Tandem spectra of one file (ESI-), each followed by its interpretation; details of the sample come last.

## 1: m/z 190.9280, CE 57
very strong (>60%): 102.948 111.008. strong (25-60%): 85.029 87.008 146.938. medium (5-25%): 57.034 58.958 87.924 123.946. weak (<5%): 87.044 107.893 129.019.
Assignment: Likely inorganic or metal-containing ion. Confidence 0.80. The spectrum may be mixed. tR 2.2 min.

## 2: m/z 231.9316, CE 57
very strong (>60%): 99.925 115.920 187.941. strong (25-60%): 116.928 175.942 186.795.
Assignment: Likely inorganic or metal-containing ion. Confidence 0.80. tR 2.2 min.

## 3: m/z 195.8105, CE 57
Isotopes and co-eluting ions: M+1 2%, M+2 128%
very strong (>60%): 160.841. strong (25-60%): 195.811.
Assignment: Likely inorganic or metal-containing ion. Confidence 0.80. tR 2.3 min.

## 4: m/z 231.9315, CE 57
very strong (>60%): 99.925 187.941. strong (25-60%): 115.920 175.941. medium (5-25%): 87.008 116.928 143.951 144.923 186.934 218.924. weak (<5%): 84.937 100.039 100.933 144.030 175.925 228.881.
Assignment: Likely inorganic or metal-containing ion. Confidence 0.80. tR 2.7 min.

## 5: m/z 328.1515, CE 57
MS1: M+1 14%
very strong (>60%): 328.151 [precursor]. strong (25-60%): 266.149 [C13H20N3O3-] 298.140 [C13H20N3O5-]. medium (5-25%): 74.024 [C2H4NO2-] 104.034 [C3H6NO3-] 167.043 180.102 [C10H14NO2-] 187.132 [C10H19O3-] 223.108 [C11H15N2O3-] 284.125.
Assignment: C14H22N3O6-; most likely C14H23N3O6 as [M-H]-. No structure assigned. Confidence 0.73. tR 2.4 min.

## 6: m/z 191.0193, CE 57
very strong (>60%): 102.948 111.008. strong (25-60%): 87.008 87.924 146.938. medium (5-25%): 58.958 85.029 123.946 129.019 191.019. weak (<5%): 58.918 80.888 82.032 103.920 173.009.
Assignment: [M-H]- of C6H8O7, probably Citric acid, O=C(O)CC(O)(CC(=O)O)C(=O)O. The spectrum may be mixed. tR 2.2 min.

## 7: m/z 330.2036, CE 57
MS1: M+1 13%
very strong (>60%): 330.204 [precursor]. strong (25-60%): 116.071 [C5H10NO2-] 185.165 [C10H21N2O-]. medium (5-25%): 73.964 206.964 286.177.
Assignment: Ion formula probably C15H28N3O5-. Confidence 0.62. tR 2.4 min.
Ranked candidates for C15H29N3O5 [M-H]-: 7% CCCC(NC(=O)C(NC(=O)C(N)C(C)O)C(C)CC)C(=O)O (in silico) | 7% Thr-Leu-Val, CC(C)CC(NC(=O)C(N)C(C)O)C(=O)NC(C(=O)O)C(C)C | 6% Thr-Ile-Val, CCC(C)C(NC(=O)C(N)C(C)O)C(=O)NC(C(=O)O)C(C)C | 5% Leu-Thr-Val, CC(C)CC(N)C(=O)NC(C(=O)NC(C(=O)O)C(C)C)C(C)O | 3% Ile-Thr-Val, CCC(C)C(N)C(=O)NC(C(=O)NC(C(=O)O)C(C)C)C(C)O | 72% other

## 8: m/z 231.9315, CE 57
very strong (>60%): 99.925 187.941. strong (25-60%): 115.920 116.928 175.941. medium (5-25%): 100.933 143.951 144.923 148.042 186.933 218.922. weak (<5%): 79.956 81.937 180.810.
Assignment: Likely inorganic or metal-containing ion. Confidence 0.80. tR 2.4 min.

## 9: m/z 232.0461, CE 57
very strong (>60%): 87.008 [C3H3O3-] 99.925 100.040 [C4H6NO2-] 144.029 [C5H6NO4-]. strong (25-60%): 115.920 175.941 187.941 232.046 [precursor]. medium (5-25%): 72.044 [C3H6NO-] 84.008 [C3H2NO2-] 98.060 [C5H8NO-] 100.933 116.928 126.055 [C6H8NO2-] 143.951 144.923 168.030 [C7H6NO4-] 170.046 [C7H8NO4-] 186.041 [C7H8NO5-] 186.933 214.035 [C8H8NO6-] 218.923. weak (<5%): 51.977 133.947.
Assignment: The ion is C8H10NO7-. Confidence 0.99. The spectrum may be mixed. tR 2.6 min.

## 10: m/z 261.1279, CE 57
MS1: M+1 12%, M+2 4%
very strong (>60%): 261.128 [precursor]. medium (5-25%): 80.964 [HO3S-] 130.087 [C6H12NO2-] 167.082 [C8H11N2O2-]. weak (<5%): 71.978 76.958 79.957 82.029 [C4H4NO-] 211.072 217.083.
Assignment: Ion formula probably C11H21N2O3S-. Confidence 0.64. tR 2.1 min.
Ranked candidates for C11H22N2O3S [M-H]-: 15% methionylisoleucine, CCC(C)C(NC(=O)C(N)CCSC)C(=O)O | 7% Met-Leu, CSCCC(N)C(=O)NC(CC(C)C)C(=O)O | 78% other

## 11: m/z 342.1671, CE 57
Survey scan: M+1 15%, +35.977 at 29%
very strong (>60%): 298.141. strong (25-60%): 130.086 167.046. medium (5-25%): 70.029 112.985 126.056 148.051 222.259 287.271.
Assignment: C15H24N3O6-; most likely C15H25N3O6 as [M-H]-. No structure assigned. tR 2.1 min.

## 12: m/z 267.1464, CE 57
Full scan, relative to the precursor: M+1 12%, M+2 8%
very strong (>60%): 267.146 [precursor]. strong (25-60%): 130.087 [C6H12NO2-]. medium (5-25%): 73.040 [C2H5N2O-] 80.037 81.045 [C4H5N2-] 93.045 [C5H5N2-] 108.056 [C5H6N3-] 141.103 [C7H13N2O-] 180.066 [C9H10NO3-] 206.130 [C11H16N3O-] 223.156 [C11H19N4O-] 237.087. weak (<5%): 67.029 [C3H3N2-] 87.008 [C3H3O3-] 119.050 [C8H7O-] 160.934 189.872 193.099 205.145 [C11H17N4-].
Assignment: Tentatively Histidinyl-Leucine, CC(C)CC(NC(=O)C(N)Cc1c[nH]cn1)C(=O)O or a related isomer (C12H20N4O3, [M-H]-). Confidence 0.58. tR 2.7 min.
Ranked candidates for C12H20N4O3 [M-H]-: 26% Histidinyl-Leucine, CC(C)CC(NC(=O)C(N)Cc1c[nH]cn1)C(=O)O | 16% Histidinyl-Isoleucine, CCC(C)C(NC(=O)C(N)Cc1c[nH]cn1)C(=O)O | 58% other

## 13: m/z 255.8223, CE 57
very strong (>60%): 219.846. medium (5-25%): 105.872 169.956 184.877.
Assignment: Likely inorganic or metal-containing ion. Confidence 0.65. tR 2.3 min.

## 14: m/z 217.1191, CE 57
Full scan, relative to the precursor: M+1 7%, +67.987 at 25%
very strong (>60%): 130.087 [C6H12NO2-] 187.108 [C8H15N2O3-] 217.119 [precursor]. medium (5-25%): 73.040 [C2H5N2O-] 116.070 [C5H10NO2-] 143.119 [C7H15N2O-] 149.046. weak (<5%): 88.046.
Assignment: [M-H]- of C9H18N2O4; probably Serylleucine, CC(C)CC(NC(=O)C(N)CO)C(=O)O or a near isomer. Confidence 0.72. tR 2.5 min.
Ranked candidates for C9H18N2O4 [M-H]-: 39% Serylleucine, CC(C)CC(NC(=O)C(N)CO)C(=O)O | 12% Ser-Ile, CCC(C)C(NC(=O)C(N)CO)C(=O)O | 49% other

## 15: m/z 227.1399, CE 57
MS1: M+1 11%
very strong (>60%): 227.140 [precursor]. medium (5-25%): 114.055 [C5H8NO2-] 130.087 [C6H12NO2-] 183.150 [C10H19N2O-]. weak (<5%): 82.065 [C5H8N-] 154.164 193.917.
Assignment: Tentatively H-Ile-Pro-OH, CCC(C)C(N)C(=O)N1CCCC1C(=O)O or a related isomer (C11H20N2O3, [M-H]-). Confidence 0.50. tR 2.3 min.
Ranked candidates for C11H20N2O3 [M-H]-: 30% Leucylproline, CC(C)CC(N)C(=O)N1CCCC1C(=O)O | 18% H-Ile-Pro-OH, CCC(C)C(N)C(=O)N1CCCC1C(=O)O | 52% other

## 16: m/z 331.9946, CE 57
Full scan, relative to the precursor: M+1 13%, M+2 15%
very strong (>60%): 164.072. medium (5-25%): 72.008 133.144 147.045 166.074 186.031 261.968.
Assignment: No annotation. tR 2.3 min.

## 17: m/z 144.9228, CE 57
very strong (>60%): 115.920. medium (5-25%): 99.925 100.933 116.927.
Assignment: Likely iron adduct ion: FeC2HO4-. Confidence 0.96. tR 2.5 min.

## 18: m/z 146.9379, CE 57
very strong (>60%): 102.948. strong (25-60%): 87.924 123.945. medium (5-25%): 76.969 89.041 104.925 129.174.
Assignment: Likely iron adduct ion: FeC2H3O4-. Confidence 0.96. tR 2.1 min.

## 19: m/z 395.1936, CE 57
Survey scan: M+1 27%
very strong (>60%): 395.193 [precursor]. strong (25-60%): 127.051 [C5H7N2O2-]. medium (5-25%): 104.920 116.004.
Assignment: C18H27N4O6-; most likely C18H28N4O6 as [M-H]-. No structure assigned. This scan alone may not settle the call. Confidence 0.93. tR 2.3 min.
Ranked candidates for C18H28N4O6 [M-H]-: 8% CCC(C)C(NC(=O)C1CCCN1C(=O)CNC(=O)C1CCC(=O)N1)C(=O)O (in silico) | 7% CC(C)CC(NC(=O)C1CCCN1C(=O)CNC(=O)C1CCC(=O)N1)C(=O)O (in silico) | 85% other

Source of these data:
MS platform: Thermo Q Exactive HF hybrid Orbitrap
Study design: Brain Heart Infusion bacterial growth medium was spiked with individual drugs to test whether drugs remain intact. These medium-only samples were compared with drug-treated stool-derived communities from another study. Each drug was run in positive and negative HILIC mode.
Run type: medium control
Material: bacterial growth medium
Medium: Brain Heart Infusion
Treatment: Lobelinehydrochloride
Dose: 20 µM
Data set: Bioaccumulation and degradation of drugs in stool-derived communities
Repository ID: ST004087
